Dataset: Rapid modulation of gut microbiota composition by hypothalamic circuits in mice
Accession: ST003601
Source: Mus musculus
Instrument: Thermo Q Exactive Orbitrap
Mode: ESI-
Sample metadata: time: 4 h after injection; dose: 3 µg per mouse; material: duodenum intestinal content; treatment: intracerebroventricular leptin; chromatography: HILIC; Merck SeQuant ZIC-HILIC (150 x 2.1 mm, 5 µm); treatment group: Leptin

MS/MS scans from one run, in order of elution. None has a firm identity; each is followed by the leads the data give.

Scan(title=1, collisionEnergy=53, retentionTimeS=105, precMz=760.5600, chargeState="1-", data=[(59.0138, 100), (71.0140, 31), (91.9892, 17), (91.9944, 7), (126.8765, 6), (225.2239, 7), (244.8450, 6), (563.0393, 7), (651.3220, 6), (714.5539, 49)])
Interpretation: Mass differences fit CH2O2 to 714.5539. By mass alone: 71.0140 C3H3O2-, 59.0138 C2H3O2-.

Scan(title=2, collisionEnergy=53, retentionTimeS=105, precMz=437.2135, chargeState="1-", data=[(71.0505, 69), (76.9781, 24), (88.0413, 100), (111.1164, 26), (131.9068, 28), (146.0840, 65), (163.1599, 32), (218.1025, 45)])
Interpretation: Tentative composition C18H33N2O10-. This scan alone may not settle the call.

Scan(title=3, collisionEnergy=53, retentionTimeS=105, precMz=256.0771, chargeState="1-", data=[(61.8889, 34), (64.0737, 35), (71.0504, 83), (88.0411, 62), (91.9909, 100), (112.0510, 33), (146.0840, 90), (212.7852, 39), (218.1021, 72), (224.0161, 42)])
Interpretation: Composition C9H17ClNO5-; not identified further. What was isolated is the M+2 isotope of that ion.

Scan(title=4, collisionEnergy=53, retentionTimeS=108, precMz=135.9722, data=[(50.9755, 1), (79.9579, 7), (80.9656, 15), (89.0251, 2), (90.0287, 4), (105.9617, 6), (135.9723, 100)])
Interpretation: Reads as inorganic or metal-containing ion. This scan alone may not settle the call. Estimated probability 0.78.

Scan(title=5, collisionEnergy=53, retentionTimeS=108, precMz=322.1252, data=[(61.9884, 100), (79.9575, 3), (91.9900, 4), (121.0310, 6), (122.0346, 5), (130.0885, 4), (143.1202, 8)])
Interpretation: Ranked ion formulas (unconfirmed): C11H20N3O8- 0.36.

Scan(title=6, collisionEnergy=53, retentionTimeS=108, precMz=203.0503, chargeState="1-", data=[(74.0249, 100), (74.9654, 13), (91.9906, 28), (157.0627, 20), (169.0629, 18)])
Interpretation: Mass differences fit H2S to 169.0629. By mass alone: 74.0249 C2H4NO2-. Possible markers: 74.0249 (glycinate).

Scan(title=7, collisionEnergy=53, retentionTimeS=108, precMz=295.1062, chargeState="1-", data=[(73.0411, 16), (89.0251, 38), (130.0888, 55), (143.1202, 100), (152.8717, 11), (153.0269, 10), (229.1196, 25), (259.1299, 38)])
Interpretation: Ion C11H20ClN2O5-, likely [M+Cl]- of C11H20N2O5; structure open.

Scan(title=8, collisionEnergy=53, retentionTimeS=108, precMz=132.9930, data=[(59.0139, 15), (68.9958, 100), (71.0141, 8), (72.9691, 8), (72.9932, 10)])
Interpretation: By mass alone: 71.0141 C3H3O2-, 59.0139 C2H3O2-. The spectrum may be mixed.

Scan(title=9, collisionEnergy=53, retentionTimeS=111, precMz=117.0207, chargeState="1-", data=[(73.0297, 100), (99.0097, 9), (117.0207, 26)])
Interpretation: Reads as inorganic or metal-containing ion. This scan alone may not settle the call. Estimated probability 0.78.

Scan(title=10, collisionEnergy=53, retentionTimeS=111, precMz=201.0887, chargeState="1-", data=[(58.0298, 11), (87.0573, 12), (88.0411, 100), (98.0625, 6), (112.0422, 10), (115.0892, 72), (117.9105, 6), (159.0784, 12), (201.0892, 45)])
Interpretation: Likely 2-[[(2S)-2-acetamidopropanoyl]amino]propanoic acid, CC(=O)NC(C)C(=O)NC(C)C(=O)O or a close isomer (C8H14N2O4, [M-H]-). Likely class: Carboxylic acids and derivatives. Estimated probability 0.72.
Possible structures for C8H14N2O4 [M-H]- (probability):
- 2-[[(2S)-2-acetamidopropanoyl]amino]propanoic acid, CC(=O)NC(C)C(=O)NC(C)C(=O)O 0.72
- not listed 0.28
Assigned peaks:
- m/z 201.0892 precursor
- m/z 159.0784 C6H11N2O3- (C2H2O lost)
- m/z 88.0411 C3H6NO2-
- m/z 87.0573 C3H7N2O-
- m/z 58.0298 C2H4NO-

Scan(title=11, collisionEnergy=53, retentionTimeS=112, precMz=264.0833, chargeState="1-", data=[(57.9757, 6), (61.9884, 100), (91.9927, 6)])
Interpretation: Tentative composition C8H14N3O7-. This scan alone may not settle the call. Estimated probability 0.90.

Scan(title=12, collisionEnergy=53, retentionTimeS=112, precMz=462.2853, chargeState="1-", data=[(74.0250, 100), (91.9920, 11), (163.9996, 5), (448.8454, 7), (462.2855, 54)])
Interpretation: Ion C26H40NO6-, likely [M-H]- of C26H41NO6; structure open. Estimated probability 0.75.
Possible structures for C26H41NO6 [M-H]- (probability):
- 7-oxo-glycodeoxycholate, CC(CCC(=O)NCC(=O)O)C1CCC2C3C(=O)CC4CC(O)CCC4(C)C3CC(O)C12C 0.30
- not listed 0.70
Assigned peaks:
- m/z 462.2855 precursor
- m/z 74.0250 C2H4NO2-

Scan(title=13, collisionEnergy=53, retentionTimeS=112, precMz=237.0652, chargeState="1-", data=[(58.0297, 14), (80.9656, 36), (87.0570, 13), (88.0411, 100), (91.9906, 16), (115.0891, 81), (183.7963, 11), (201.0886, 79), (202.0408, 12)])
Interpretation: Likely 2-[[(2S)-2-acetamidopropanoyl]amino]propanoic acid, CC(=O)NC(C)C(=O)NC(C)C(=O)O or a close isomer (C8H14N2O4, [M+Cl]-). Estimated probability 0.72.
Possible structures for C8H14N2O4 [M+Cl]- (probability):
- 2-[[(2S)-2-acetamidopropanoyl]amino]propanoic acid, CC(=O)NC(C)C(=O)NC(C)C(=O)O 0.72
- not listed 0.28
Assigned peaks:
- m/z 201.0886 C8H13N2O4- (HCl lost)
- m/z 91.9906 C2H3ClNO-
- m/z 88.0411 C3H6NO2-
- m/z 87.0570 C3H7N2O-
- m/z 58.0297 C2H4NO-

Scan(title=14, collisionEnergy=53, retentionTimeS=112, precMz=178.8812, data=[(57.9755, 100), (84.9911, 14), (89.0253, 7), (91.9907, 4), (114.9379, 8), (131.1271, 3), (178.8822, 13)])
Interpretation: Reads as inorganic or metal-containing ion. Estimated probability 0.80.

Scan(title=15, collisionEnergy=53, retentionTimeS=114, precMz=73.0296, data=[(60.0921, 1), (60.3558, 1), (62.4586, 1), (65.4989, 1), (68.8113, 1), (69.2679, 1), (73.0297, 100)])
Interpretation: Tentative composition C3H5O2-. This scan alone may not settle the call.
